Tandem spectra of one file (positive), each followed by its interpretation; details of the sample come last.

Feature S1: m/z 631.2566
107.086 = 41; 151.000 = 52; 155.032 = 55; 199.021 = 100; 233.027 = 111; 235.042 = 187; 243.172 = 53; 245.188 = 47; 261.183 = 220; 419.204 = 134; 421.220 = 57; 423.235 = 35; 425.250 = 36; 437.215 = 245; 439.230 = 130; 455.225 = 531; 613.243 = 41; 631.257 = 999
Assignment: Ion C27H44NaO15+, likely [M+Na]+ of C27H44O15; structure open. Confidence 0.88. Observed at 3.6 min.
Assigned peaks: 631.257 precursor; 455.225 C21H36NaO9+; 439.230 C21H36NaO8+; 437.215 C21H34NaO8+; 423.235 C21H36NaO7+; 421.220 C21H34NaO7+; 419.204 C21H32NaO7+; 261.183 C15H26NaO2+; 245.188 C15H26NaO+; 243.172 C15H24NaO+; 235.042 C6H12NaO8+; 233.027 C6H10NaO8+; 199.021 C6H8NaO6+; 155.032 C5H8NaO4+; 151.000 C5H4NaO4+; 107.086 C8H11+

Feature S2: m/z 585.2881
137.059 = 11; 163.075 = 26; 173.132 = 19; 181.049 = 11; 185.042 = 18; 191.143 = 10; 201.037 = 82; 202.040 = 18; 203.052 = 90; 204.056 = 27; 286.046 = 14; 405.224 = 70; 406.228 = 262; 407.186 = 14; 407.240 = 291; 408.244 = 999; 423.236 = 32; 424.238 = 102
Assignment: The ion is C27H46NaO12+. A better scan would help confirm this. Some main peaks are unassigned, so the spectrum may be mixed. Observed at 3.8 min.

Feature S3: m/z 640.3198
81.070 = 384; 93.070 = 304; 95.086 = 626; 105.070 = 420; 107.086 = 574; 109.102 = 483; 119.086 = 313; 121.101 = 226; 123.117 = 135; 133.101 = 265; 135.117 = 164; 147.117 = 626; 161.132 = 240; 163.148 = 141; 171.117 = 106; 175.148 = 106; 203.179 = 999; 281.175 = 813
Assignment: Tentative composition C28H50NO15+. This ion alone may not settle the call. Confidence 0.66. Observed at 3.9 min.
Assigned peaks: 281.175 C16H25O4+; 203.179 C15H23+; 175.148 C13H19+; 171.117 C13H15+; 163.148 C12H19+; 161.132 C12H17+; 147.117 C11H15+; 135.117 C10H15+; 133.101 C10H13+; 123.117 C9H15+; 121.101 C9H13+; 119.086 C9H11+; 109.102 C8H13+; 107.086 C8H11+; 105.070 C8H9+; 95.086 C7H11+; 93.070 C7H9+; 81.070 C6H9+

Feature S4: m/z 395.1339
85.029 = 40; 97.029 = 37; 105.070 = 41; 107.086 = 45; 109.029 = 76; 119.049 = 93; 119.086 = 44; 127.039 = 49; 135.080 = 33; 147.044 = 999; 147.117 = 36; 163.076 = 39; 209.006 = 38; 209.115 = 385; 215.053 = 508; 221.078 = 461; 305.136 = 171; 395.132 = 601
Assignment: Tentative composition C17H24NaO9+. Confidence 0.61. Observed at 4.1 min.
Assigned peaks: 395.132 precursor; 305.136 C15H22NaO5+ (loss of C2H2O4); 221.078 C10H14NaO4+; 215.053 C7H12NaO6+; 209.115 C10H18NaO3+; 147.044 C9H7O2+; 127.039 C6H7O3+; 119.086 C9H11+; 119.049 C8H7O+; 109.029 C6H5O2+; 107.086 C8H11+; 105.070 C8H9+; 85.029 C4H5O2+

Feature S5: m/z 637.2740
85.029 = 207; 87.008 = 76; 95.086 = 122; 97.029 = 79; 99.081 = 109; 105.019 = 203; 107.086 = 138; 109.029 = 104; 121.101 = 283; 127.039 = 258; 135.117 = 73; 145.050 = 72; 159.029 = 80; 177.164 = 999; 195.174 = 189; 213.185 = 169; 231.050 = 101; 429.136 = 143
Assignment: Low-mass fragments fit 145.050 C6H9O4+, 135.117 C10H15+, 127.039 C6H7O3+, 121.101 C9H13+, 109.029 C6H5O2+, 107.086 C8H11+, 105.019 C3H5O4+, 99.081 C6H11O+, 97.029 C5H5O2+, 95.086 C7H11+, 87.008 C3H3O3+, 85.029 C4H5O2+. Observed at 3.7 min.

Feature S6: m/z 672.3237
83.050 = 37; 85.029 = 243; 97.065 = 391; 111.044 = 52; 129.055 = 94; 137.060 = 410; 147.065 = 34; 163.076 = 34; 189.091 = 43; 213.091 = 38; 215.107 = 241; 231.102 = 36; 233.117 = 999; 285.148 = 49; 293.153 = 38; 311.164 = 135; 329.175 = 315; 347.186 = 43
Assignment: Candidate ion formulas, none certain: C32H50NO14+ (score 0.31, explains 100%). Low-mass fragments fit 129.055 C6H9O3+, 111.044 C6H7O2+, 97.065 C6H9O+, 85.029 C4H5O2+. Observed at 4.0 min.

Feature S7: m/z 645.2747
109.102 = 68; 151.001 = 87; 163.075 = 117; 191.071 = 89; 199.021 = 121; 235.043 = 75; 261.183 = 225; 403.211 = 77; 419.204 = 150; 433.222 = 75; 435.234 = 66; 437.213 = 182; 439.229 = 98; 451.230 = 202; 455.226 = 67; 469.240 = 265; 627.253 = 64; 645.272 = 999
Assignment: Ion C28H46NaO15+, likely [M+Na]+ of C28H46O15; structure open. Confidence 0.75. Observed at 3.9 min.
Assigned peaks: 645.272 precursor; 469.240 C22H38NaO9+; 455.226 C21H36NaO9+; 451.230 C22H36NaO8+; 433.222 C22H34NaO7+; 419.204 C21H32NaO7+; 403.211 C21H32NaO6+; 261.183 C15H26NaO2+; 235.043 C6H12NaO8+; 199.021 C6H8NaO6+; 191.071 C11H11O3+; 163.075 C10H11O2+; 151.001 C5H4NaO4+; 109.102 C8H13+

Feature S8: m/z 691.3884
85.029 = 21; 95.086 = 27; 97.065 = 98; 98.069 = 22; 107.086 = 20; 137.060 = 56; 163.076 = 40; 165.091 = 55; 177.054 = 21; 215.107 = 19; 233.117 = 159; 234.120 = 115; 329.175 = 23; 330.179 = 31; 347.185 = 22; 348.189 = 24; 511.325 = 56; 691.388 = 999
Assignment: Tentative composition C32H60NaO14+. This ion alone may not settle the call. Confidence 0.75. Observed at 3.8 min.
Assigned peaks: 691.388 precursor; 511.325 C26H48NaO8+; 347.185 C20H27O5+; 329.175 C20H25O4+; 233.117 C14H17O3+; 215.107 C14H15O2+; 177.054 C10H9O3+; 165.091 C10H13O2+; 163.076 C10H11O2+; 137.060 C8H9O2+; 107.086 C8H11+; 97.065 C6H9O+; 95.086 C7H11+; 85.029 C4H5O2+

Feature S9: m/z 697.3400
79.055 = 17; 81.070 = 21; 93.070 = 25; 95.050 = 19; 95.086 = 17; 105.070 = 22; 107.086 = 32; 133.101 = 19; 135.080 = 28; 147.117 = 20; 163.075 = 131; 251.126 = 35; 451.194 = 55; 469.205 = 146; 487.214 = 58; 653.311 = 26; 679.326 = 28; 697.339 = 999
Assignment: A weak lead: MGDG 24:4;O4, C33H54O14, [M+Na]+. This ion alone may not settle the call. Confidence 0.53. Observed at 4.3 min.
Assigned peaks: 697.339 precursor; 469.205 C21H34NaO10+; 451.194 C21H32NaO9+; 251.126 C12H20NaO4+; 163.075 C10H11O2+; 147.117 C11H15+; 135.080 C9H11O+; 133.101 C10H13+; 107.086 C8H11+; 105.070 C8H9+; 95.086 C7H11+; 95.050 C6H7O+; 93.070 C7H9+; 81.070 C6H9+; 79.055 C6H7+

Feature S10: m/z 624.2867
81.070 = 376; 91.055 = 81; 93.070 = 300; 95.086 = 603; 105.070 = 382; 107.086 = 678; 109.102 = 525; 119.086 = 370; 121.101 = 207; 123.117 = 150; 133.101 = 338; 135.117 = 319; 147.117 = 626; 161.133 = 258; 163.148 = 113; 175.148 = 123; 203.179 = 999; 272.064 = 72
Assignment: Ion C27H46NO15+, likely [M+NH4]+ of C27H42O15; structure open. Confidence 0.78. Observed at 4.0 min.
Assigned peaks: 203.179 C15H23+; 175.148 C13H19+; 163.148 C12H19+; 161.133 C12H17+; 147.117 C11H15+; 135.117 C10H15+; 133.101 C10H13+; 123.117 C9H15+; 121.101 C9H13+; 119.086 C9H11+; 109.102 C8H13+; 107.086 C8H11+; 105.070 C8H9+; 95.086 C7H11+; 93.070 C7H9+; 91.055 C7H7+; 81.070 C6H9+

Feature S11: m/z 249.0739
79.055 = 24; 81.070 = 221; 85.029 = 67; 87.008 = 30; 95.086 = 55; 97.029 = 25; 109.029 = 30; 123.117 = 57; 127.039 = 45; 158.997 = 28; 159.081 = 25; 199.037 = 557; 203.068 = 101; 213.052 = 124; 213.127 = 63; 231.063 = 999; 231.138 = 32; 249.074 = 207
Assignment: [M+Na]+ of C11H14O5; best candidate, uncertain: Genipin, COC(=O)C1=COC(O)C2C(CO)=CCC12. Confidence 0.56. Observed at 3.5 min.
Assigned peaks: 249.074 precursor; 231.063 C11H12NaO4+ (loss of H2O); 203.068 C10H12NaO3+ (loss of CH2O2); 127.039 C6H7O3+; 95.086 C7H11+; 85.029 C4H5O2+; 81.070 C6H9+
Ranked candidates for C11H14O5 [M+Na]+: Genipin, COC(=O)C1=COC(O)C2C(CO)=CCC12, p=0.56; COC(=O)C1=C2CCC(C)=C2C(O)OC1O, p=0.07; something else, p=0.37

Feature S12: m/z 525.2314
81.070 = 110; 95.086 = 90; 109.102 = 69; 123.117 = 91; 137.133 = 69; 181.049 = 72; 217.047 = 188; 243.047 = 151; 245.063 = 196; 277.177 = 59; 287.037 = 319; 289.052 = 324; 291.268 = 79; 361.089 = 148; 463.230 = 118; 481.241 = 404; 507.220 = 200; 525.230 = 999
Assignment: Ion C24H38NaO11+, likely [M+Na]+ of C24H38O11; structure open. A better scan would help confirm this. Confidence 0.84. Observed at 3.6 min.
Assigned peaks: 525.230 precursor; 507.220 C24H36NaO10+ (loss of H2O); 481.241 C23H38NaO9+ (loss of CO2); 463.230 C23H36NaO8+ (loss of CH2O3); 291.268 C20H35O+; 287.037 C9H12NaO9+; 277.177 C15H26NaO3+; 245.063 C8H14NaO7+; 243.047 C8H12NaO7+; 217.047 C10H10NaO4+; 181.049 C9H9O4+; 137.133 C10H17+; 123.117 C9H15+; 109.102 C8H13+; 95.086 C7H11+; 81.070 C6H9+

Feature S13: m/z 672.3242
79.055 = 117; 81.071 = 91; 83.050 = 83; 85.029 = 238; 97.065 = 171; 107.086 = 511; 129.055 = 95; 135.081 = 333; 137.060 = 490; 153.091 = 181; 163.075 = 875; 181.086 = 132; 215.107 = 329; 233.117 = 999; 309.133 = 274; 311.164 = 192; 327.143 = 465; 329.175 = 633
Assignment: Tentative composition C32H50NO14+. This ion alone may not settle the call. Confidence 0.69. Observed at 4.3 min.
Assigned peaks: 329.175 C20H25O4+; 327.143 C16H23O7+; 311.164 C20H23O3+; 309.133 C16H21O6+; 233.117 C14H17O3+; 215.107 C14H15O2+; 181.086 C10H13O3+; 163.075 C10H11O2+; 153.091 C9H13O2+; 137.060 C8H9O2+; 135.081 C9H11O+; 129.055 C6H9O3+; 107.086 C8H11+; 97.065 C6H9O+; 85.029 C4H5O2+; 83.050 C5H7O+; 81.071 C6H9+; 79.055 C6H7+

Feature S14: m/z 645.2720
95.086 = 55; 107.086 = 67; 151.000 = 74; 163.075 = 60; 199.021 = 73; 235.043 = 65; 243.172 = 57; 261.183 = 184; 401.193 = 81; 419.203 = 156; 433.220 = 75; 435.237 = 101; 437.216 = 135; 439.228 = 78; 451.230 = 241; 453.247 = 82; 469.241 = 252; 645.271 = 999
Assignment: Ion C28H46NaO15+, likely [M+Na]+ of C28H46O15; structure open. Confidence 0.76. Observed at 3.9 min.
Assigned peaks: 645.271 precursor; 469.241 C22H38NaO9+; 453.247 C22H38NaO8+; 451.230 C22H36NaO8+; 437.216 C21H34NaO8+; 435.237 C22H36NaO7+; 433.220 C22H34NaO7+; 401.193 C21H30NaO6+; 261.183 C15H26NaO2+; 243.172 C15H24NaO+; 235.043 C6H12NaO8+; 199.021 C6H8NaO6+; 163.075 C10H11O2+; 151.000 C5H4NaO4+; 107.086 C8H11+; 95.086 C7H11+

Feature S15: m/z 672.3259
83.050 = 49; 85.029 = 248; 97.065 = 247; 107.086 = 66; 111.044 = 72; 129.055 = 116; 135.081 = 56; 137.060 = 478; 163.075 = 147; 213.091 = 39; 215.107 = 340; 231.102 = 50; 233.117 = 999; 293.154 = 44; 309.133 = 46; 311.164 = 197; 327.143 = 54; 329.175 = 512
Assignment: Low-mass fragments fit 135.081 C9H11O+, 129.055 C6H9O3+, 111.044 C6H7O2+, 107.086 C8H11+, 97.065 C6H9O+, 85.029 C4H5O2+. Observed at 4.2 min.

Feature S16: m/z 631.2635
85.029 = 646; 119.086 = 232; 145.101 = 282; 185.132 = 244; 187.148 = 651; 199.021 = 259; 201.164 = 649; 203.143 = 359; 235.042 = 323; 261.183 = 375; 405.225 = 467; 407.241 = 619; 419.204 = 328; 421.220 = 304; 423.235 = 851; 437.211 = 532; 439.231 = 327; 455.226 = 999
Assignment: Candidate ion formulas, none certain: C33H40N2NaO9+ (score 0.16, explains 92%). Low-mass fragments fit 119.086 C9H11+, 85.029 C4H5O2+. Observed at 3.8 min.

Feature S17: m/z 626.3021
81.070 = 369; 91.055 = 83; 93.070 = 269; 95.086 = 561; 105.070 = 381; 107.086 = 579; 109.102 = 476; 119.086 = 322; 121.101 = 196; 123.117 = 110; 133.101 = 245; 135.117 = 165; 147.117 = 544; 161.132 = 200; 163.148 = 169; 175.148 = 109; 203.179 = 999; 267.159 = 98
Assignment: Ion C27H48NO15+, likely [M+NH4]+ of C27H44O15; structure open. Confidence 0.77. Observed at 3.7 min.
Assigned peaks: 267.159 C15H23O4+; 203.179 C15H23+; 175.148 C13H19+; 163.148 C12H19+; 161.132 C12H17+; 147.117 C11H15+; 135.117 C10H15+; 133.101 C10H13+; 123.117 C9H15+; 121.101 C9H13+; 119.086 C9H11+; 109.102 C8H13+; 107.086 C8H11+; 105.070 C8H9+; 95.086 C7H11+; 93.070 C7H9+; 91.055 C7H7+; 81.070 C6H9+

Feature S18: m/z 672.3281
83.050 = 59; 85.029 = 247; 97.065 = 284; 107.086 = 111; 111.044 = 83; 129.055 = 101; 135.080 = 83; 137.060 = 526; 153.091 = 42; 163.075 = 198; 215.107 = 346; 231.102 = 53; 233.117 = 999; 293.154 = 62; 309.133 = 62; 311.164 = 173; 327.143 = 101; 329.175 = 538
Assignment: Candidate ion formulas, none certain: C25H54NO19+ (score 0.32, explains 96%). Low-mass fragments fit 135.080 C9H11O+, 129.055 C6H9O3+, 111.044 C6H7O2+, 107.086 C8H11+, 97.065 C6H9O+, 85.029 C4H5O2+, 83.050 C5H7O+. Observed at 4.1 min.

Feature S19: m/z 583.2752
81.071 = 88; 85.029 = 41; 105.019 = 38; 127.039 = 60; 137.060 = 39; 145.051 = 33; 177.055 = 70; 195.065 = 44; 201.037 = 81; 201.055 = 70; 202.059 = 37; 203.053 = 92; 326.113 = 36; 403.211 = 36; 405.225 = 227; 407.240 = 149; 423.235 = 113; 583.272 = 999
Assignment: Tentative composition C27H44NaO12+. Confidence 0.50. Observed at 3.9 min.
Assigned peaks: 583.272 precursor; 407.240 C21H36NaO6+; 405.225 C21H34NaO6+; 403.211 C21H32NaO6+; 203.053 C6H12NaO6+; 201.055 C12H9O3+; 201.037 C6H10NaO6+; 195.065 C10H11O4+; 177.055 C10H9O3+; 145.051 C6H9O4+; 137.060 C8H9O2+; 127.039 C6H7O3+; 105.019 C3H5O4+; 85.029 C4H5O2+; 81.071 C6H9+

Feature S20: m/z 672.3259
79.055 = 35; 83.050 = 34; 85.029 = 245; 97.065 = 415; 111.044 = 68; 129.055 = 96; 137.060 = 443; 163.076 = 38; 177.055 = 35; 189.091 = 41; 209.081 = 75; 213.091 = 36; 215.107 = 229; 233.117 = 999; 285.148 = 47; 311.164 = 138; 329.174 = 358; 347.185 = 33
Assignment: Low-mass fragments fit 129.055 C6H9O3+, 111.044 C6H7O2+, 97.065 C6H9O+, 85.029 C4H5O2+. Observed at 4.1 min.

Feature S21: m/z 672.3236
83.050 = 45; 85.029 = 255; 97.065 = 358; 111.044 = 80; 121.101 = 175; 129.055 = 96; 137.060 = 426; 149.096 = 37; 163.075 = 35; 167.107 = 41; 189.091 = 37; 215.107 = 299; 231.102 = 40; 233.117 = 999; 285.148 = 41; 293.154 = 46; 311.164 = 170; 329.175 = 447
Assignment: Candidate ion formulas, none certain: C32H50NO14+ (score 0.36, explains 97%). Low-mass fragments fit 129.055 C6H9O3+, 121.101 C9H13+, 111.044 C6H7O2+, 97.065 C6H9O+, 85.029 C4H5O2+. Observed at 4.1 min.

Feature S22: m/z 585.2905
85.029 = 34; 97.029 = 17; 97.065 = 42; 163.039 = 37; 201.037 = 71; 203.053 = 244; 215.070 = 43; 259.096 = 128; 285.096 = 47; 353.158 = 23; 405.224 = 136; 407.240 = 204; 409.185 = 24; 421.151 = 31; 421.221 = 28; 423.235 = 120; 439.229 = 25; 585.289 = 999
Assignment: Low-mass fragments fit 97.065 C6H9O+, 97.029 C5H5O2+. Observed at 3.6 min.

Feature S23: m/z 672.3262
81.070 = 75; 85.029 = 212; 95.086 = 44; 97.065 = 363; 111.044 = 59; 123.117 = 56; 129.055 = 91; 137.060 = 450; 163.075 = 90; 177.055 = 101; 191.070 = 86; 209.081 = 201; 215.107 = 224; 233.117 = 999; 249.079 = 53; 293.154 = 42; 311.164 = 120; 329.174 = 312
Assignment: Low-mass fragments fit 129.055 C6H9O3+, 123.117 C9H15+, 111.044 C6H7O2+, 97.065 C6H9O+, 85.029 C4H5O2+, 81.070 C6H9+. Observed at 4.0 min.

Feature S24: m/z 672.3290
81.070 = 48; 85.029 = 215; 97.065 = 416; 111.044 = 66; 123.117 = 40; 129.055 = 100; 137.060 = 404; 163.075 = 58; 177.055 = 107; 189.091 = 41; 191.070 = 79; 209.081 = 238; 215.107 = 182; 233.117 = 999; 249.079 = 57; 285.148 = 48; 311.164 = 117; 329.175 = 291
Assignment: Candidate ion formulas, none certain: C36H51NO9P+ (score 0.23, explains 100%); C25H54NO19+ (score 0.13, explains 100%). Low-mass fragments fit 129.055 C6H9O3+, 111.044 C6H7O2+, 97.065 C6H9O+, 85.029 C4H5O2+. Observed at 4.0 min.

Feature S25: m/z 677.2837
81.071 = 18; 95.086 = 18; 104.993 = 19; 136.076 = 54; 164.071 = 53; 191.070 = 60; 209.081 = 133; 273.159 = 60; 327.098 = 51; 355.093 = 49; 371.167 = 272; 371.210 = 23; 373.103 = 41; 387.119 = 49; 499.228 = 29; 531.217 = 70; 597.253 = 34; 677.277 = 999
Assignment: Candidate ion formulas, none certain: C38H42N2NaO8+ (score 0.09, explains 89%). Low-mass fragments fit 136.076 C8H10NO+, 95.086 C7H11+. Commonly read as 136.076 (tyrosine immonium), though other structures fit. Observed at 4.1 min.

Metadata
Organism: Stachytarpheta cayennensis
MS platform: Q Exactive
Preparation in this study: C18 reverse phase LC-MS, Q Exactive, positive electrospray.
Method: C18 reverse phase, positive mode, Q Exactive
Material: plant
Extract: methanol-water (4:1)
Latitude and longitude as deposited: 21.64 N, 158.06 W
Title: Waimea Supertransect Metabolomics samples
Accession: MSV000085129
